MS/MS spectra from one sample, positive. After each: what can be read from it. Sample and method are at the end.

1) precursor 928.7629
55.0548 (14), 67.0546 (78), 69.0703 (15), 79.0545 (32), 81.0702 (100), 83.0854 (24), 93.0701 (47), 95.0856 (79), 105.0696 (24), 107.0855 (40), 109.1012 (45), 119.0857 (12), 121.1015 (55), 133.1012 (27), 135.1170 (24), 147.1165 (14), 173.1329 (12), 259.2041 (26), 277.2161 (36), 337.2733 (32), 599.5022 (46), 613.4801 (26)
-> Ion formula probably C57H102NO8+. Retention time: 400 s.
Fragment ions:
- 55.0548 C4H7+
- 67.0546 C5H7+
- 69.0703 C5H9+
- 79.0545 C6H7+
- 81.0702 C6H9+
- 83.0854 C6H11+
- 93.0701 C7H9+
- 95.0856 C7H11+
- 105.0696 C8H9+
- 107.0855 C8H11+
- 109.1012 C8H13+
- 119.0857 C9H11+
- 121.1015 C9H13+
- 133.1012 C10H13+
- 135.1170 C10H15+
- 147.1165 C11H15+
- 173.1329 C13H17+
- 259.2041 C18H27O+
- 277.2161 C18H29O2+
- 337.2733 C21H37O3+
- 599.5022 C39H67O4+
- 613.4801 C39H65O5+

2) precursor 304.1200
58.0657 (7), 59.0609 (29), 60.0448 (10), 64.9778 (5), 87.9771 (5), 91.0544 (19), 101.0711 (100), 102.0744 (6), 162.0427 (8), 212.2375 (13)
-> Fragments with one fitting formula: 101.0711 C4H9N2O+, 91.0544 C7H7+, 60.0448 C2H6NO+, 59.0609 C2H7N2+, 58.0657 C3H8N+. Often a marker: 91.0544 (benzyl or tropylium); isomers are possible. Formula candidates: C16H19ClN3O+ (score 0.37, explains 71%). Retention time: 459 s.

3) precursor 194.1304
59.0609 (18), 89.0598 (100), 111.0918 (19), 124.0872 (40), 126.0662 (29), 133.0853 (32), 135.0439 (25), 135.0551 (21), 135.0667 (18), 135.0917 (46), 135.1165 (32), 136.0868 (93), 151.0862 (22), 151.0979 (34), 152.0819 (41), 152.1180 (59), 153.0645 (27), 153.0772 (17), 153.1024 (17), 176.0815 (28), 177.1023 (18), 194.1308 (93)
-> Fragments with one fitting formula: 135.1165 C10H15+, 135.0917 C8H11N2+, 111.0918 C6H11N2+, 59.0609 C2H7N2+. Retention time: 415 s.

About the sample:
MS platform: Q Exactive
Run type: medium control
Material: bedding
Data set: ONR RatStudy
MassIVE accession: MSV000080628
